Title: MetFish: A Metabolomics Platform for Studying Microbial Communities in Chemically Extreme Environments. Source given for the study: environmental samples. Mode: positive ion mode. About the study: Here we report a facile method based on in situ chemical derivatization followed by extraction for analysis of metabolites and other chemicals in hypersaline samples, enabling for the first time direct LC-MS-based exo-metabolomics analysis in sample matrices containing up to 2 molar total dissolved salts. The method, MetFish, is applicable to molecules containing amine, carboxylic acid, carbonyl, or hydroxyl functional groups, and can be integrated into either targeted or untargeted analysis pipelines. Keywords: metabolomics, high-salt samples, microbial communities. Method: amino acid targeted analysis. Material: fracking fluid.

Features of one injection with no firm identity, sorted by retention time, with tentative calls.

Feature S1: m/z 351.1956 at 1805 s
336.1137|8%;252.0685|7%;250.1184|65%;234.0590|9%;210.0876|7%;203.1090|11%;202.0866|6%;190.9539|10%;174.0918|25%;172.9434|13%;172.0760|23%;171.1046|6%;170.0966|9%;153.0548|6% "C8H9O3+";149.0965|23% "C10H13O+";125.0602|48% "C7H9O2+";120.0894|15%;119.0860|100% "C9H11+";106.0374|6%;105.0705|6% "C8H9+";105.0342|14% "C7H5O+";97.0654|12% "C6H9O+";91.0550|8% "C7H7+";84.0451|6%;74.0972|8%;69.0707|13% "C5H9+";60.0453|10%;57.0707|7% "C4H9+"
Annotation: Best ion formula, uncertain: C23H27O3+.

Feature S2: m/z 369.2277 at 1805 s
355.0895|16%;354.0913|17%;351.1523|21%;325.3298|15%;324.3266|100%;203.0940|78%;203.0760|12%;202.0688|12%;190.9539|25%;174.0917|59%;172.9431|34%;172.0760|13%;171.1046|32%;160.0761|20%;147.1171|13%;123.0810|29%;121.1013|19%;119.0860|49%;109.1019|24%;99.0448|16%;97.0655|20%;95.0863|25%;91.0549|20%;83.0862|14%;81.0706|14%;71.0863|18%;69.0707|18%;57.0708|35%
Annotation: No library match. Formula: undetermined. Fragments with one fitting formula: 147.1171 C11H15+, 123.0810 C8H11O+, 121.1013 C9H13+, 119.0860 C9H11+, 109.1019 C8H13+, 99.0448 C5H7O2+, 97.0655 C6H9O+, 95.0863 C7H11+, 91.0549 C7H7+, 83.0862 C6H11+, 81.0706 C6H9+, 71.0863 C5H11+, 69.0707 C5H9+, 57.0708 C4H9+. Commonly read as 91.0549 (benzyl or tropylium), though other structures fit.

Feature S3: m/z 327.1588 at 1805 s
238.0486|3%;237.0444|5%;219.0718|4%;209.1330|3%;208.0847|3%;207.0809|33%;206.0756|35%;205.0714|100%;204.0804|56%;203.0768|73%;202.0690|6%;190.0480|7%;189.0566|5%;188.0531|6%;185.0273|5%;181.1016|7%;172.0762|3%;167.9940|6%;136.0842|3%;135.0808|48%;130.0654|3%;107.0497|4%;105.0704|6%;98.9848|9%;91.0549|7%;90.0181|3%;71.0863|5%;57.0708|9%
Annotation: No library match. Formula: undetermined. Fragments with one fitting formula: 105.0704 C8H9+, 91.0549 C7H7+, 57.0708 C4H9+.

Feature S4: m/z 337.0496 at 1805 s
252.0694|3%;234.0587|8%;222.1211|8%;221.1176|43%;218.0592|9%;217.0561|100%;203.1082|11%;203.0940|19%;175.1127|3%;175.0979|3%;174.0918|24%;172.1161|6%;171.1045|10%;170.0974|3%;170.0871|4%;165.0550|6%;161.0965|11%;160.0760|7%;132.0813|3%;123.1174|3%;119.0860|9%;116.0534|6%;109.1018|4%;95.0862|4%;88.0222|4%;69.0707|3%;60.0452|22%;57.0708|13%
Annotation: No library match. Formula: undetermined. Fragments with one fitting formula: 119.0860 C9H11+, 60.0452 C2H6NO+, 57.0708 C4H9+.

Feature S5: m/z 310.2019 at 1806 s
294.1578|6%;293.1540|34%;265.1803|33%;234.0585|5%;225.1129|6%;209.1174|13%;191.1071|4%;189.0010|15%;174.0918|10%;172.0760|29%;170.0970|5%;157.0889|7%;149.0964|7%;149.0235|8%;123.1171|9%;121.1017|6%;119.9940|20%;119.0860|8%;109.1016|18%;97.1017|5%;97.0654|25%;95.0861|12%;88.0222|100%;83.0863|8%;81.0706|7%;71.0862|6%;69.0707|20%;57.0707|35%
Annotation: Best ion formula, uncertain: C17H28NO4+. Some main peaks are unassigned, so the spectrum may be mixed.

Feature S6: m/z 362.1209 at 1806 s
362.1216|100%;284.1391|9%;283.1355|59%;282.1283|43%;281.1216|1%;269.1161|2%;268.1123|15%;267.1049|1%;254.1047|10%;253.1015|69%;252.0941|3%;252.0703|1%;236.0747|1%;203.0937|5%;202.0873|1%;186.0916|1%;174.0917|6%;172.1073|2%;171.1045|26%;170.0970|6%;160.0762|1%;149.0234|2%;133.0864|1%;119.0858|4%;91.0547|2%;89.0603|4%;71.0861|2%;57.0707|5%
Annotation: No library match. Candidate ion formulas, none certain: C14H24N3O4S2+ (score 0.40, explains 98%). Fragments with one fitting formula: 119.0858 C9H11+, 89.0603 C4H9O2+, 57.0707 C4H9+.

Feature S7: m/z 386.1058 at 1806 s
386.1061|14% "precursor";371.0823|3%;322.1441|2%;307.1214|4%;279.1259|2%;204.0980|10%;203.0944|100% "C12H13NO2+•";202.0689|17% "C12H12NS+";188.0710|7% "C11H10NO2+";187.0986|3%;175.0992|13% "C11H13NO+•";174.0917|49%;172.1088|4%;171.1046|40%;170.0966|2%;169.0885|3%;160.0760|21% "C10H10NO+";158.0965|2%;157.0880|2%;156.0812|3%;132.0809|10% "C9H10N+";123.1171|3%;123.0806|2%;109.1018|2%;95.0862|3%;88.0220|3%;69.0705|3%;57.0707|5% "C4H9+"
Annotation: C20H20NO5S+; most likely C20H19NO5S as [M+H]+. No structure assigned. Likely class: Naphthalenes.

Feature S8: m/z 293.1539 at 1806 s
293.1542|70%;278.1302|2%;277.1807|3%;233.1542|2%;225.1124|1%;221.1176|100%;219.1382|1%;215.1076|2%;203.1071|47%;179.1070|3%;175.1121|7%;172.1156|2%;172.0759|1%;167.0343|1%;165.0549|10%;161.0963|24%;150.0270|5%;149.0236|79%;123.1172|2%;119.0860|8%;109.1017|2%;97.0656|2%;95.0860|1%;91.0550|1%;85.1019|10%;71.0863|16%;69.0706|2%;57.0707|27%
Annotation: Best ion formula, uncertain: C20H21O2+. This spectrum alone may not be enough to confirm it.

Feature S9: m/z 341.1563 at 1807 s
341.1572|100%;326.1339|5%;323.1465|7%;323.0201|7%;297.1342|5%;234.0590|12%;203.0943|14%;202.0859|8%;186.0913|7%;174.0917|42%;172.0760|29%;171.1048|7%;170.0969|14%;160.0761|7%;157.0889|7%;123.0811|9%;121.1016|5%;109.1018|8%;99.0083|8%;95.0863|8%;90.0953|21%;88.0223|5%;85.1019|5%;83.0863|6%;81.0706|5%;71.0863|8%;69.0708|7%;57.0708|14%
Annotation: Best ion formula, uncertain: C15H26NaO7+. This spectrum alone may not be enough to confirm it.

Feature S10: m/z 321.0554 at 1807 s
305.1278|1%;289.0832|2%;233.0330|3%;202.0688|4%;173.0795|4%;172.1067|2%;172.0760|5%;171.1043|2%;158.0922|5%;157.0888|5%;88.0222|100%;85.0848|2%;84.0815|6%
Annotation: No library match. Candidate ion formulas, none certain: C14H13N2O5S+ (score 0.11, explains 70%). Fragments with one fitting formula: 84.0815 C5H10N+.

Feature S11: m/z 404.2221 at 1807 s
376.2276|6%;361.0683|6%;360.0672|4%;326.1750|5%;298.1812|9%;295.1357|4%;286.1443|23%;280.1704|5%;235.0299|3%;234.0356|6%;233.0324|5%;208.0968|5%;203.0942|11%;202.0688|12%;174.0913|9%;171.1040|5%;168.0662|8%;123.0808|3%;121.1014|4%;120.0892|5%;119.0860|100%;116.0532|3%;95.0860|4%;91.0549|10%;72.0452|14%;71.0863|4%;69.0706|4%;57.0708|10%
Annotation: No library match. Formula: undetermined. Fragments with one fitting formula: 119.0860 C9H11+, 91.0549 C7H7+, 72.0452 C3H6NO+, 57.0708 C4H9+.

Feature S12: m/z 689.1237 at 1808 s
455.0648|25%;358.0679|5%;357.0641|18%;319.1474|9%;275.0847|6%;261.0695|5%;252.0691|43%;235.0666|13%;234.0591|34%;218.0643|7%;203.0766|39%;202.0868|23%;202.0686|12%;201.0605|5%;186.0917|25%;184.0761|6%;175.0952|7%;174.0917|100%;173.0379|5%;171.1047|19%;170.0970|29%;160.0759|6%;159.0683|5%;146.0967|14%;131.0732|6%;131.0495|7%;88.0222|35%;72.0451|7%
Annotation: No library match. Formula: undetermined. Fragments with one fitting formula: 146.0967 C10H12N+, 72.0451 C3H6NO+.

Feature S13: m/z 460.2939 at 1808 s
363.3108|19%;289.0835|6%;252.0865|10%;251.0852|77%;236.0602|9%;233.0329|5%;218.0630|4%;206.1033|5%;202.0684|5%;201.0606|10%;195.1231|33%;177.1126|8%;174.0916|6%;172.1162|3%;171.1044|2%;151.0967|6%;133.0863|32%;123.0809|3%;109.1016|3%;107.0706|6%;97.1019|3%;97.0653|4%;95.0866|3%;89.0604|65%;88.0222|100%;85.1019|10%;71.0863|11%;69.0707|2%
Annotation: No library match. Formula: undetermined. Fragments with one fitting formula: 107.0706 C4H11O3+, 89.0604 C4H9O2+, 85.1019 C6H13+, 71.0863 C5H11+. Commonly read as 89.0604 (polyethylene glycol unit), though other structures fit.

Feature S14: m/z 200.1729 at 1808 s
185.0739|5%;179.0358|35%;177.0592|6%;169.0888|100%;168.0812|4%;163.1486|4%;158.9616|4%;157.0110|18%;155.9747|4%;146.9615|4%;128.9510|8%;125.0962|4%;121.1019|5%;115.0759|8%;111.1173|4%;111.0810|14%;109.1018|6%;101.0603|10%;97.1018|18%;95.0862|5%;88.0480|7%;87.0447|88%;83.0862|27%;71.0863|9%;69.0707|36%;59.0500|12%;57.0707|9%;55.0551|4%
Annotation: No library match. Formula: undetermined.

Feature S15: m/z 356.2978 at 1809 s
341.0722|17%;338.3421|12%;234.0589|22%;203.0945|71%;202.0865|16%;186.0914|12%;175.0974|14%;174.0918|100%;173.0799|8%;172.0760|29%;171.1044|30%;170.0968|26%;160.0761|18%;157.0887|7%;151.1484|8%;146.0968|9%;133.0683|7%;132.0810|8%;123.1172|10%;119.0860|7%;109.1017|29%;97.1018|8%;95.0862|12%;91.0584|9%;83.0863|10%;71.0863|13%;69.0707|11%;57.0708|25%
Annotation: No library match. Formula: undetermined. Fragments with one fitting formula: 151.1484 C11H19+, 146.0968 C10H12N+, 132.0810 C9H10N+, 123.1172 C9H15+, 119.0860 C9H11+, 109.1017 C8H13+, 97.1018 C7H13+, 95.0862 C7H11+, 83.0863 C6H11+, 71.0863 C5H11+, 69.0707 C5H9+, 57.0708 C4H9+.

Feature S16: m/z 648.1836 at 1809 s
414.1251|19%;369.1273|34% "C20H21N2O3S+";340.1007|30%;252.0691|10%;235.0656|9% "C9H15O5S+";234.0587|51% "C12H12NO2S+";233.1904|7% "C16H25O+";203.0944|15% "C12H13NO2+•";203.0762|16%;202.0863|25%;186.0917|30% "C12H12NO+";184.0759|6%;175.0956|7%;174.0917|100%;171.1044|11%;170.0967|44%;160.0760|7% "C10H10NO+";159.0680|5%;146.0967|13% "C10H12N+";135.0683|6%;133.0862|9%;131.0730|6%;131.0496|8% "C9H7O+";121.0652|7% "C8H9O+";89.0604|24%;88.0222|10% "C3H6NS+";72.0452|7% "C3H6NO+";57.0707|14% "C4H9+"
Annotation: [M+H]+ of C33H33N3O7S2; a weak lead is N,o-didansyl-tyrosine, CN(C)c1cccc2c(S(=O)(=O)NC(Cc3ccc(OS(=O)(=O)c4cccc5c(N(C)C)cccc45)cc3)C(=O)O)cccc12 or something close to it. Likely class: Carboxylic acids and derivatives.
Possible structures for C33H33N3O7S2 [M+H]+ (probability): 0.41 N,o-didansyl-tyrosine, CN(C)c1cccc2c(S(=O)(=O)NC(Cc3ccc(OS(=O)(=O)c4cccc5c(N(C)C)cccc45)cc3)C(=O)O)cccc12 | 0.13 CN(C)c1cccc2c(S(=O)(=O)N(C(Cc3ccc(O)cc3)C(=O)O)S(=O)(=O)c3cccc4c(N(C)C)cccc34)cccc12 | 0.46 none of these

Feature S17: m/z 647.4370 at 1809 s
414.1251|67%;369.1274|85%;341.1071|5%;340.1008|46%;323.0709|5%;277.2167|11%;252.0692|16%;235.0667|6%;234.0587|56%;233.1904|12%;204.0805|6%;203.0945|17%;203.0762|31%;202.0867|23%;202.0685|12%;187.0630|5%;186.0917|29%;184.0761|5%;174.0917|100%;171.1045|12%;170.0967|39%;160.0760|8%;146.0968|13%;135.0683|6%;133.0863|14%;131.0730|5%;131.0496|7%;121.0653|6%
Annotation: Best ion formula, uncertain: C34H63O11+. This ion alone may not settle the call. Some main peaks are unassigned, so the spectrum may be mixed.

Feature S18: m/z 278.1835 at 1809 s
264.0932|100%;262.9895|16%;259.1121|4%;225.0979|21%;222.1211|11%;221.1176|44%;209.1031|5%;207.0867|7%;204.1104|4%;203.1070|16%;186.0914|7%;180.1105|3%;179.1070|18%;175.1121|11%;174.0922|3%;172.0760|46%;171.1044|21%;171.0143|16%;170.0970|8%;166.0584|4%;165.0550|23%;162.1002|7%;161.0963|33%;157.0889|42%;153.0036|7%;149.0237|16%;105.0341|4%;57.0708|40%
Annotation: Best ion formula, uncertain: C17H25O3+. The selected precursor is its M+1 isotope peak.

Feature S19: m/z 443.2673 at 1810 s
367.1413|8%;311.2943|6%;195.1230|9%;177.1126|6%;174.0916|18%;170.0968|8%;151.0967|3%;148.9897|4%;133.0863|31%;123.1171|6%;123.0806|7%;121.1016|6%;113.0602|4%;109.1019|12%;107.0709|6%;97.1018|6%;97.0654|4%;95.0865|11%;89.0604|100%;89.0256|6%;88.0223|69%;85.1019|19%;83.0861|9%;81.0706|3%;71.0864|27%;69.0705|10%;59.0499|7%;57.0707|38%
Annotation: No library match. Formula: undetermined. Fragments with one fitting formula: 133.0863 C6H13O3+, 123.1171 C9H15+, 121.1016 C9H13+, 109.1019 C8H13+, 107.0709 C4H11O3+, 97.1018 C7H13+, 95.0865 C7H11+, 89.0604 C4H9O2+, 85.1019 C6H13+, 83.0861 C6H11+, 71.0864 C5H11+, 69.0705 C5H9+, 59.0499 C3H7O+, 57.0707 C4H9+. Commonly read as 133.0863 (polyethylene glycol unit), 89.0604 (polyethylene glycol unit), though other structures fit.
